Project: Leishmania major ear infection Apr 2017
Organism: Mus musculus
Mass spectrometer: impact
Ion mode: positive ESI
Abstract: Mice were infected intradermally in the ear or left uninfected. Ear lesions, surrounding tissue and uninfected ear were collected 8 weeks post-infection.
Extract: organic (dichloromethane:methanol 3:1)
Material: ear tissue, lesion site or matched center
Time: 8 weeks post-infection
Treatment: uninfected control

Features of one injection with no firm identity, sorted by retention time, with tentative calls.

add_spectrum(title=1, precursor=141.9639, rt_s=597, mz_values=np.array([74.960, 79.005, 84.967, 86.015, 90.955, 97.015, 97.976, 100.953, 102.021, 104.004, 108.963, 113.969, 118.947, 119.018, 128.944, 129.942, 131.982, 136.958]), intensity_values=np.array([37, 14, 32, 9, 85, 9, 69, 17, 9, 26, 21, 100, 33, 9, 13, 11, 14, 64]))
Reads as inorganic or metal-containing ion.

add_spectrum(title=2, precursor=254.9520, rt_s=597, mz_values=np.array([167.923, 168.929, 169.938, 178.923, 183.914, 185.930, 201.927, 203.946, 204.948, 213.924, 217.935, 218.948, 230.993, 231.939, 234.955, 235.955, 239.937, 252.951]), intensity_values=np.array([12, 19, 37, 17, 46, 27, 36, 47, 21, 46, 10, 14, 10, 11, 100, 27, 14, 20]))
Reads as inorganic or metal-containing ion. A better scan would help confirm this.

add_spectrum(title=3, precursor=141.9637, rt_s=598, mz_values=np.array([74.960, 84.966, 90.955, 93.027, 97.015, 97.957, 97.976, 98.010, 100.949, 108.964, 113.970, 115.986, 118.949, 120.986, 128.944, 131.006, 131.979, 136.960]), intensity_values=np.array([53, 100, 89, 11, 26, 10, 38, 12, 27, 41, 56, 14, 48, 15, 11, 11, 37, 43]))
Reads as inorganic or metal-containing ion.

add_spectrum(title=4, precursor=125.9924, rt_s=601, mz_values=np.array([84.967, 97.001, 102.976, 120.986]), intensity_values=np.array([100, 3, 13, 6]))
Reads as inorganic or metal-containing ion.

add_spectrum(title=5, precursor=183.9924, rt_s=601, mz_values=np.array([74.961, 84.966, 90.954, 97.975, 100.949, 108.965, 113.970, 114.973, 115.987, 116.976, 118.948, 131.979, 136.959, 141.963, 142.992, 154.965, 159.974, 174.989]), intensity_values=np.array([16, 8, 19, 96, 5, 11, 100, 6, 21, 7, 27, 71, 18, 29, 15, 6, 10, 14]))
Reads as inorganic or metal-containing ion.

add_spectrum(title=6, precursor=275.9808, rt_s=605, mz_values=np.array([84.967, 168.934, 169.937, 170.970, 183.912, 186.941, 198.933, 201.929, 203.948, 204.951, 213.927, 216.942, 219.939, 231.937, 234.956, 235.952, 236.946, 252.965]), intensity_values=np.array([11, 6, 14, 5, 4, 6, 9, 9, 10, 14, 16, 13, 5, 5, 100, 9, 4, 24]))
Reads as inorganic or metal-containing ion. A better scan would help confirm this.

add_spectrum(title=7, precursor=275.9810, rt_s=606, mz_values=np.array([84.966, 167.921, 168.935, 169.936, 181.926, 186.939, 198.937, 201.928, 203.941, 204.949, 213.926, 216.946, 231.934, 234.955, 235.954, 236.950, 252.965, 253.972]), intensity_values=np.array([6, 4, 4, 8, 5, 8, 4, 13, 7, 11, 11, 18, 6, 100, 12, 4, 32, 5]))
Reads as inorganic or metal-containing ion.

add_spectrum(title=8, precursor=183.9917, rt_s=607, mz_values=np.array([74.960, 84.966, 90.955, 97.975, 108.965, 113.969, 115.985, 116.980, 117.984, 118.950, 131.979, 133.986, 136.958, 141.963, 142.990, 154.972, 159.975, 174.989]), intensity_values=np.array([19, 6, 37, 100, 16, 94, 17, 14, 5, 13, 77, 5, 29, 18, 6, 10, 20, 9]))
Reads as inorganic or metal-containing ion.

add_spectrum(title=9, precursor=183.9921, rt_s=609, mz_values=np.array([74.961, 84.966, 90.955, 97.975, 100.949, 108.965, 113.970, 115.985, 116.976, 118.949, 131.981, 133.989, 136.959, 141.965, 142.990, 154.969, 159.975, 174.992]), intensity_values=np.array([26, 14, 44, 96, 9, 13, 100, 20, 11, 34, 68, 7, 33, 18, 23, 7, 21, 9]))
Reads as inorganic or metal-containing ion.

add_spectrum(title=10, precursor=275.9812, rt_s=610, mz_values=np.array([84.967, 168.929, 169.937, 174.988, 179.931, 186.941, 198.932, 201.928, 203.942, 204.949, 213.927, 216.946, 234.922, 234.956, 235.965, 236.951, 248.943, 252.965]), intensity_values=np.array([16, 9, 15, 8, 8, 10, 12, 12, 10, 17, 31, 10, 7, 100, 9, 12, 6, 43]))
Reads as inorganic or metal-containing ion. A better scan would help confirm this.

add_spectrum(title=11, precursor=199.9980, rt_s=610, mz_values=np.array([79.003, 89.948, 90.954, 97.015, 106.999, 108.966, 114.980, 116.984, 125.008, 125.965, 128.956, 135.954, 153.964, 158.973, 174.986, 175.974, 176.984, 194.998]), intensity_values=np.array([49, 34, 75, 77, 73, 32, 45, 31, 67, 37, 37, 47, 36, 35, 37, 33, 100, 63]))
Reads as inorganic or metal-containing ion.

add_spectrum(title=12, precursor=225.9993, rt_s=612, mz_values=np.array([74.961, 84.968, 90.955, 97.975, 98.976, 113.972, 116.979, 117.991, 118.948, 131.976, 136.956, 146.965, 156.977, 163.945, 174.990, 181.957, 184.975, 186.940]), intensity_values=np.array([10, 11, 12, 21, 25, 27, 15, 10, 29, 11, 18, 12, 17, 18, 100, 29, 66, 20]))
Ranked ion formulas (unconfirmed): C9H8NO2S2+ 0.22. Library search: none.

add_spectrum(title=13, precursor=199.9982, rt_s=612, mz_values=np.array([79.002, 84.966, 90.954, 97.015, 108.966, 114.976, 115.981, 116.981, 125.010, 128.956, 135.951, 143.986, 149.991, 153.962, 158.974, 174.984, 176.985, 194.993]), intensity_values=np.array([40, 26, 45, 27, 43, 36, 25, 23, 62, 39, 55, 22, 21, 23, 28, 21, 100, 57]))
Reads as inorganic or metal-containing ion.

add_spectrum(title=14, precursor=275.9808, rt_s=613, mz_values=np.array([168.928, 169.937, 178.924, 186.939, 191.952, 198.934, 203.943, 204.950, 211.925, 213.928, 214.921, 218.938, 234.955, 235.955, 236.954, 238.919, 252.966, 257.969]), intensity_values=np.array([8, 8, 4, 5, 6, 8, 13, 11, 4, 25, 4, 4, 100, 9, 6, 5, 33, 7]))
Reads as inorganic or metal-containing ion. A better scan would help confirm this.

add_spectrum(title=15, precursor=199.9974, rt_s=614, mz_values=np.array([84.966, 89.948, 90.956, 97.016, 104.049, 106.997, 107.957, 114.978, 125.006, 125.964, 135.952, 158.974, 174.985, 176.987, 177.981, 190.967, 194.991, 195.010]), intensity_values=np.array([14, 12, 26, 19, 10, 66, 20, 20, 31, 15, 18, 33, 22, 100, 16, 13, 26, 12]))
Reads as inorganic or metal-containing ion.

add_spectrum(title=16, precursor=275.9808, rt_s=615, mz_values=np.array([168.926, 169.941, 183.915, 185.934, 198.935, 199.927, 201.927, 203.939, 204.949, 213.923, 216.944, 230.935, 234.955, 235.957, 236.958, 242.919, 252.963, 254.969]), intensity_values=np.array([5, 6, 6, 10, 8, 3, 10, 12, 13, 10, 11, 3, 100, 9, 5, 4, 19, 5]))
Reads as inorganic or metal-containing ion.

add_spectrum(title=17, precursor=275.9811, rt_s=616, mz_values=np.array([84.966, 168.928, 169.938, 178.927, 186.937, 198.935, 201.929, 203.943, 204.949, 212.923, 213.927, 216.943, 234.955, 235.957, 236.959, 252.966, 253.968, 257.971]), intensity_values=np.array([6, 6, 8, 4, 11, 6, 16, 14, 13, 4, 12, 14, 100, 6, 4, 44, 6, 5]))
Reads as inorganic or metal-containing ion.

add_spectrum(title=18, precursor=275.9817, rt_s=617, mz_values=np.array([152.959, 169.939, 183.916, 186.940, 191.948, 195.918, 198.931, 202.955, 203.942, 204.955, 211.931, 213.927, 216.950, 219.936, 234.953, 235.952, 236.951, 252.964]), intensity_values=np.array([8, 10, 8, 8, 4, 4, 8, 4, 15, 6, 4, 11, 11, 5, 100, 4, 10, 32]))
Reads as inorganic or metal-containing ion. A better scan would help confirm this.

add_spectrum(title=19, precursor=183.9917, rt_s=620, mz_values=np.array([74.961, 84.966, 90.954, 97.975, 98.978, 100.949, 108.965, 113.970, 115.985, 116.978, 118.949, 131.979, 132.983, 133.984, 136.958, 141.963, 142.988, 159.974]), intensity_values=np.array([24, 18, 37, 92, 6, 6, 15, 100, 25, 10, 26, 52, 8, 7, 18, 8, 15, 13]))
Reads as inorganic or metal-containing ion.

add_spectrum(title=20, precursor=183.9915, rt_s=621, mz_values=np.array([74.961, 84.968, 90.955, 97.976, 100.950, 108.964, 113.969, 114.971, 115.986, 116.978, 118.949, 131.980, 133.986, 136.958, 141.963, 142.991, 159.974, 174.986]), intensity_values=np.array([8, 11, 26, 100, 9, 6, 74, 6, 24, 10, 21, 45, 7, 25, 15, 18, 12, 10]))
Reads as inorganic or metal-containing ion.

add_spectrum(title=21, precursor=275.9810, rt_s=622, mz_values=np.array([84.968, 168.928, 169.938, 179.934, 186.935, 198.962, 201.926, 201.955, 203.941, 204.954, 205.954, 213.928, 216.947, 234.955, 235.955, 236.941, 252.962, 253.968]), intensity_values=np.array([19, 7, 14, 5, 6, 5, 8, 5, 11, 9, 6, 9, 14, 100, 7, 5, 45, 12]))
Reads as inorganic or metal-containing ion. A better scan would help confirm this.

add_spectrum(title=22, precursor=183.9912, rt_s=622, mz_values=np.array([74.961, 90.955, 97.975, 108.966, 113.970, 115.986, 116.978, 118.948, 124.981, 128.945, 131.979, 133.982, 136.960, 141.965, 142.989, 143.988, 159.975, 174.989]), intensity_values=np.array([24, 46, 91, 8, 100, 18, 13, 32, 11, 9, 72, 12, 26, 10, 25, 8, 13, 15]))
Reads as inorganic or metal-containing ion.

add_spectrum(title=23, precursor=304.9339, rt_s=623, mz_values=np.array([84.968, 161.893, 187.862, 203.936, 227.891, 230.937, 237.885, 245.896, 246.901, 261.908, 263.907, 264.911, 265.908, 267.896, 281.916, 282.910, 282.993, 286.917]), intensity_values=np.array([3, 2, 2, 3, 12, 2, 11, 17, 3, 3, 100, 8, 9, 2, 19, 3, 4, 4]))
Reads as inorganic or metal-containing ion.

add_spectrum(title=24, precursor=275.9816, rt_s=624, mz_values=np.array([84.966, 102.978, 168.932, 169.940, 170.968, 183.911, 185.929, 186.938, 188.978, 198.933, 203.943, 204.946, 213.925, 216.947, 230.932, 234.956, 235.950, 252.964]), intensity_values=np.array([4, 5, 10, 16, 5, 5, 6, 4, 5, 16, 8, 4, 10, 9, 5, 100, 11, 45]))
Reads as inorganic or metal-containing ion. A better scan would help confirm this.

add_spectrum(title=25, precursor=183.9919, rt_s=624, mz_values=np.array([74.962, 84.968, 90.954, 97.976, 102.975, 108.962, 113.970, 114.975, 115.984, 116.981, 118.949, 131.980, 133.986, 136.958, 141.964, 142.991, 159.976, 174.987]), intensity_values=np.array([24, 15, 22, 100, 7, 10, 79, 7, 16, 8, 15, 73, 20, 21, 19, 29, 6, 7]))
Reads as inorganic or metal-containing ion.
